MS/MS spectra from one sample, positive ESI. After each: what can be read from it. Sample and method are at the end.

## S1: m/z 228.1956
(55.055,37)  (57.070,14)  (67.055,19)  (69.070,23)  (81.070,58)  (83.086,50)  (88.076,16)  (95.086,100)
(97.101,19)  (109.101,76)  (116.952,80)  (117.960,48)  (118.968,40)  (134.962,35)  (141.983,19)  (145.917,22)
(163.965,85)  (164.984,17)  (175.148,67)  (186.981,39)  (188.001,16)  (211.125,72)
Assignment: Ion formula probably C13H26NO2+. RT = 8.3 min

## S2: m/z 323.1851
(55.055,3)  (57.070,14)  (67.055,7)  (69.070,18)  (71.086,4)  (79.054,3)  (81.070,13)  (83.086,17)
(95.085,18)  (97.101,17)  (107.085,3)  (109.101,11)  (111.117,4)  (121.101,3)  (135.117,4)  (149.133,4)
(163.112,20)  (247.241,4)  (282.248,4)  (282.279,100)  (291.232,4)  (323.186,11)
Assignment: Ion formula probably C18H27O5+. RT = 8.0 min.
Peaks:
  323.186 C18H27O5+ (precursor)
  163.112 C11H15O+
  149.133 C11H17+
  111.117 C8H15+
  109.101 C8H13+
  97.101 C7H13+
  95.085 C7H11+
  83.086 C6H11+
  81.070 C6H9+
  69.070 C5H9+
  67.055 C5H7+
  57.070 C4H9+

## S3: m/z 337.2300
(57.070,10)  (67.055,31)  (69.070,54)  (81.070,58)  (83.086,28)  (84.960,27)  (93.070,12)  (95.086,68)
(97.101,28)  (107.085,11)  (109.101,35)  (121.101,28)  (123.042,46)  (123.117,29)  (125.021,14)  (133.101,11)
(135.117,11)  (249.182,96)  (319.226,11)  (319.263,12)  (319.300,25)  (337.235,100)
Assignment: By mass alone: 135.117 C10H15+, 133.101 C10H13+, 123.117 C9H15+, 121.101 C9H13+, 109.101 C8H13+, 107.085 C8H11+, 97.101 C7H13+, 95.086 C7H11+, 93.070 C7H9+, 83.086 C6H11+, 81.070 C6H9+, 69.070 C5H9+, 67.055 C5H7+, 57.070 C4H9+. RT = 7.1 min

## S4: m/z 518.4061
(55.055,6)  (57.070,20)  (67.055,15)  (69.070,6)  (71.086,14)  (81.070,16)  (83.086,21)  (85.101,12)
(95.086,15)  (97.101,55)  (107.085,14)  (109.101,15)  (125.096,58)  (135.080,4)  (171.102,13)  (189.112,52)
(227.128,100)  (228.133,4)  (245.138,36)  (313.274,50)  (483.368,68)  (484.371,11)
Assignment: Ion formula probably C28H56NO7+. RT = 8.5 min.
Peaks:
  483.368 C28H51O6+ (H2O + NH3 lost)
  313.274 C19H37O3+
  245.138 C12H21O5+
  227.128 C12H19O4+
  189.112 C9H17O4+
  171.102 C9H15O3+
  135.080 C9H11O+
  125.096 C8H13O+
  109.101 C8H13+
  107.085 C8H11+
  97.101 C7H13+
  95.086 C7H11+
  85.101 C6H13+
  83.086 C6H11+
  81.070 C6H9+
  71.086 C5H11+
  69.070 C5H9+
  67.055 C5H7+
  57.070 C4H9+
  55.055 C4H7+

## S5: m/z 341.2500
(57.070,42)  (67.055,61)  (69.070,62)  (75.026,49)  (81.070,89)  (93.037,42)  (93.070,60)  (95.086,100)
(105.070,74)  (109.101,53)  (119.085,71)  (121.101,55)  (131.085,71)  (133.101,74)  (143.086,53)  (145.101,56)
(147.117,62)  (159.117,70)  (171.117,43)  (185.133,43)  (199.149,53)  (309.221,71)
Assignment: By mass alone: 133.101 C10H13+, 131.085 C10H11+, 121.101 C9H13+, 119.085 C9H11+, 109.101 C8H13+, 105.070 C8H9+, 95.086 C7H11+, 93.070 C7H9+, 81.070 C6H9+, 69.070 C5H9+, 67.055 C5H7+, 57.070 C4H9+. RT = 7.4 min

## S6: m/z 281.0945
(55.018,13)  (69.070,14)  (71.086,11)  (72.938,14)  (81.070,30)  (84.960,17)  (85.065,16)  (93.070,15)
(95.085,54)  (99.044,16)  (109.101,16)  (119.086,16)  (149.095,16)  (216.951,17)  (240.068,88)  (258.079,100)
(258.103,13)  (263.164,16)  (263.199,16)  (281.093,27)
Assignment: By mass alone: 119.086 C9H11+, 109.101 C8H13+, 99.044 C5H7O2+, 95.085 C7H11+, 93.070 C7H9+, 85.065 C5H9O+, 81.070 C6H9+, 71.086 C5H11+, 69.070 C5H9+, 55.018 C3H3O+. RT = 4.7 min

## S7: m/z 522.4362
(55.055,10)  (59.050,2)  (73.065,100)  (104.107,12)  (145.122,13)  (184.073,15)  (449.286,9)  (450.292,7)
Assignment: Ion formula probably C28H60NO7+. Another ion of the same compound would help confirm this. RT = 7.4 min.
Peaks:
  184.073 C9H12O4+•
  145.122 C8H17O2+
  104.107 C5H14NO+
  73.065 C4H9O+
  55.055 C4H7+

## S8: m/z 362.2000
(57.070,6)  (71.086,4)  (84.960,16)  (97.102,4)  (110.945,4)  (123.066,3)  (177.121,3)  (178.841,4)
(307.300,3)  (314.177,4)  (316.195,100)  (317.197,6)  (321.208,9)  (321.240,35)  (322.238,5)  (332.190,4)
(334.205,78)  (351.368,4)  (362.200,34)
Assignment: Neutral losses: CO to 334.205, CH2O2 to 316.195. By mass alone: 57.070 C4H9+. RT = 6.9 min

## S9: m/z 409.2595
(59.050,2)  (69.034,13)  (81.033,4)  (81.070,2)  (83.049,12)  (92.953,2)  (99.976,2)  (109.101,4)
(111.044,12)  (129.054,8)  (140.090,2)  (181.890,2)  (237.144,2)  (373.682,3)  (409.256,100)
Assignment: By mass alone: 129.054 C6H9O3+, 111.044 C6H7O2+, 109.101 C8H13+, 83.049 C5H7O+, 81.070 C6H9+, 81.033 C5H5O+, 69.034 C4H5O+, 59.050 C3H7O+. Ranked ion formulas (unconfirmed): C23H37O6+ (score 0.29, explains 70%). RT = 5.4 min

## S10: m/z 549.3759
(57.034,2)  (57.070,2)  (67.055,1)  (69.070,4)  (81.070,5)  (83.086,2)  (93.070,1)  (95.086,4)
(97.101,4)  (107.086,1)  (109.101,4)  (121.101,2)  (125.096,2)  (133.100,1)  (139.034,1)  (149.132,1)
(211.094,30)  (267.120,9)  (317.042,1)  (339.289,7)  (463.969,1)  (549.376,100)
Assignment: Ion formula probably C30H54NaO7+. RT = 8.5 min.
Peaks:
  549.376 C30H54NaO7+ (precursor)
  339.289 C21H39O3+
  267.120 C12H20NaO5+
  211.094 C9H16NaO4+
  149.132 C11H17+
  133.100 C10H13+
  125.096 C8H13O+
  121.101 C9H13+
  109.101 C8H13+
  107.086 C8H11+
  97.101 C7H13+
  95.086 C7H11+
  93.070 C7H9+
  83.086 C6H11+
  81.070 C6H9+
  69.070 C5H9+
  67.055 C5H7+
  57.070 C4H9+
  57.034 C3H5O+

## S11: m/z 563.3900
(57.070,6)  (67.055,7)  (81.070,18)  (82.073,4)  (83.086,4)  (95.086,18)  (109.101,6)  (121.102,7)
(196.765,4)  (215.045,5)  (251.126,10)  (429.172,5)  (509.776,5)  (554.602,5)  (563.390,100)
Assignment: By mass alone: 121.102 C9H13+, 109.101 C8H13+, 95.086 C7H11+, 83.086 C6H11+, 81.070 C6H9+, 67.055 C5H7+, 57.070 C4H9+. RT = 8.9 min

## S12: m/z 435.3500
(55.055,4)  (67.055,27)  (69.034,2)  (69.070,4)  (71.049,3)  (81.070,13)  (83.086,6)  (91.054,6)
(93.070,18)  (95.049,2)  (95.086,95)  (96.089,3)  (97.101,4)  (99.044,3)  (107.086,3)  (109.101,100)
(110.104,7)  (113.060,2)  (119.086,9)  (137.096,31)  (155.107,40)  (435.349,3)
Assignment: By mass alone: 155.107 C9H15O2+, 137.096 C9H13O+, 119.086 C9H11+, 109.101 C8H13+, 95.086 C7H11+, 93.070 C7H9+, 91.054 C7H7+, 83.086 C6H11+, 81.070 C6H9+, 67.055 C5H7+. Ranked ion formulas (unconfirmed): C24H51O4S+ (score 0.26, explains 94%). RT = 8.6 min

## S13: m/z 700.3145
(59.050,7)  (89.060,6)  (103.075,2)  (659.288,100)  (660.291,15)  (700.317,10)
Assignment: By mass alone: 89.060 C4H9O2+, 59.050 C3H7O+. RT = 8.1 min

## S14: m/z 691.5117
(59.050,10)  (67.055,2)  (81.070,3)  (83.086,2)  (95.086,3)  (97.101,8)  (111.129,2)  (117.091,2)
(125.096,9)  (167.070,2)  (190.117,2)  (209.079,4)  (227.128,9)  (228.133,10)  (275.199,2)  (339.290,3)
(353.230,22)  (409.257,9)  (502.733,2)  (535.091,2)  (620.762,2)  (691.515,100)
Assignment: Ion formula probably C39H72NaO8+. RT = 8.9 min.
Peaks:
  691.515 C39H72NaO8+ (precursor)
  353.230 C18H34NaO5+
  339.290 C21H39O3+
  275.199 C16H28NaO2+
  227.128 C12H19O4+
  209.079 C9H14NaO4+
  167.070 C9H11O3+
  125.096 C8H13O+
  117.091 C6H13O2+
  97.101 C7H13+
  95.086 C7H11+
  83.086 C6H11+
  81.070 C6H9+
  67.055 C5H7+
  59.050 C3H7O+

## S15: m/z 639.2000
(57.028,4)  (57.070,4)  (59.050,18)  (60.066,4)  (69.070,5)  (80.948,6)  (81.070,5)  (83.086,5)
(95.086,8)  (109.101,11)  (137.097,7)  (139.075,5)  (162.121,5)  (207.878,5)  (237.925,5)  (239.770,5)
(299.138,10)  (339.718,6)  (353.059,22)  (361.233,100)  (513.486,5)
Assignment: By mass alone: 137.097 C9H13O+, 109.101 C8H13+, 95.086 C7H11+, 81.070 C6H9+, 69.070 C5H9+, 59.050 C3H7O+. Ranked ion formulas (unconfirmed): C21H40N2O18P+ (score 0.26, explains 66%). RT = 8.9 min

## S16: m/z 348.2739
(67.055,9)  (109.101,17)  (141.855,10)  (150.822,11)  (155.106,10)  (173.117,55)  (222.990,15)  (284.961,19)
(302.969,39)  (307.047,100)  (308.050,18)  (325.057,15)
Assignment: Ion formula probably C18H38NO5+. The call may need more than this one scan. Some main peaks are unassigned, so the spectrum may be mixed. RT = 4.4 min

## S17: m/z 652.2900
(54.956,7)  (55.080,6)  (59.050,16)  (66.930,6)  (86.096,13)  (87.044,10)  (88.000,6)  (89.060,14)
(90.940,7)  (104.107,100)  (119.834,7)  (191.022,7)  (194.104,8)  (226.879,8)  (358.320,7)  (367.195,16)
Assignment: By mass alone: 104.107 C5H14NO+, 89.060 C4H9O2+, 87.044 C4H7O2+, 86.096 C5H12N+, 59.050 C3H7O+. Possible markers: 104.107 (choline). RT = 6.1 min

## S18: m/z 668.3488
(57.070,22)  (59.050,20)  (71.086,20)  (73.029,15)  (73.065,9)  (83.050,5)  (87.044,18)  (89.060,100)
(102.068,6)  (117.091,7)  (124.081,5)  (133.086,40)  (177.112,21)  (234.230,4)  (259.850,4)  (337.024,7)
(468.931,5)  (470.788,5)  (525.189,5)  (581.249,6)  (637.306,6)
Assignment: Ion formula probably C30H54NO15+. RT = 8.2 min.
Peaks:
  637.306 C29H49O15+ (CH5N lost)
  337.024 C7H13O15+
  177.112 C8H17O4+
  133.086 C6H13O3+
  117.091 C6H13O2+
  89.060 C4H9O2+
  87.044 C4H7O2+
  83.050 C5H7O+
  73.065 C4H9O+
  73.029 C3H5O2+
  71.086 C5H11+
  59.050 C3H7O+
  57.070 C4H9+

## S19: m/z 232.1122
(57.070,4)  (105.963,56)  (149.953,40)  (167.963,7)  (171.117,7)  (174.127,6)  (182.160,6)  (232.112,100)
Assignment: By mass alone: 57.070 C4H9+. RT = 4.8 min

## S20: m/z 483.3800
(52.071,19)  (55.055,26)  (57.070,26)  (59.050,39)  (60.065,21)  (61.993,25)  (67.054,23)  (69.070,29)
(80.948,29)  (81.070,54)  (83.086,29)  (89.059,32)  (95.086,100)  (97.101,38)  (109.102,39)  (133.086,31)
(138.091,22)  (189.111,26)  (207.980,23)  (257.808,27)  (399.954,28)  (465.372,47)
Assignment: Ion formula probably C30H52NaO3+. This scan alone may not settle the call. RT = 8.7 min.
Peaks:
  109.102 C8H13+
  97.101 C7H13+
  95.086 C7H11+
  83.086 C6H11+
  81.070 C6H9+
  69.070 C5H9+
  67.054 C5H7+
  59.050 C3H7O+
  57.070 C4H9+
  55.055 C4H7+

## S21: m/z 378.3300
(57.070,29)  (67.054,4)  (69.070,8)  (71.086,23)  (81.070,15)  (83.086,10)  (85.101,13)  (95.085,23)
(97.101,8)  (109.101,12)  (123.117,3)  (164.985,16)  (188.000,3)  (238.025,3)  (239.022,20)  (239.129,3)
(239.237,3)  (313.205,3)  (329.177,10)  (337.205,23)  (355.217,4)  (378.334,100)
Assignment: By mass alone: 123.117 C9H15+, 109.101 C8H13+, 97.101 C7H13+, 95.085 C7H11+, 85.101 C6H13+, 83.086 C6H11+, 81.070 C6H9+, 71.086 C5H11+, 69.070 C5H9+, 67.054 C5H7+, 57.070 C4H9+. RT = 7.7 min

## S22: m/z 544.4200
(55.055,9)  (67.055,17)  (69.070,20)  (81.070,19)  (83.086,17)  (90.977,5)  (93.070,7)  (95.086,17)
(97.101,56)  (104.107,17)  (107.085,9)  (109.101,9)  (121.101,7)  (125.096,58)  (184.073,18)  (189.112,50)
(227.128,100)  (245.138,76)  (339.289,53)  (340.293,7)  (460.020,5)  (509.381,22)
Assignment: Ion formula probably C30H58NO7+. RT = 8.5 min.
Peaks:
  339.289 C21H39O3+
  245.138 C12H21O5+
  227.128 C12H19O4+
  189.112 C9H17O4+
  184.073 C9H12O4+•
  125.096 C8H13O+
  121.101 C9H13+
  109.101 C8H13+
  107.085 C8H11+
  97.101 C7H13+
  95.086 C7H11+
  93.070 C7H9+
  83.086 C6H11+
  81.070 C6H9+
  69.070 C5H9+
  67.055 C5H7+
  55.055 C4H7+

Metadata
Source: Mus musculus
Mass spectrometer: Q Exactive
Study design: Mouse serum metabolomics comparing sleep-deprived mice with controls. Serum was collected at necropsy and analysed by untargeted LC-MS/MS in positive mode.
Strain: C57BL/6N
Treatment: sleep deprivation
Material: serum
Method: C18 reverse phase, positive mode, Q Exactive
Extract: methanol-water (4:1)
Dataset: ONR Primary - plasma
Accession: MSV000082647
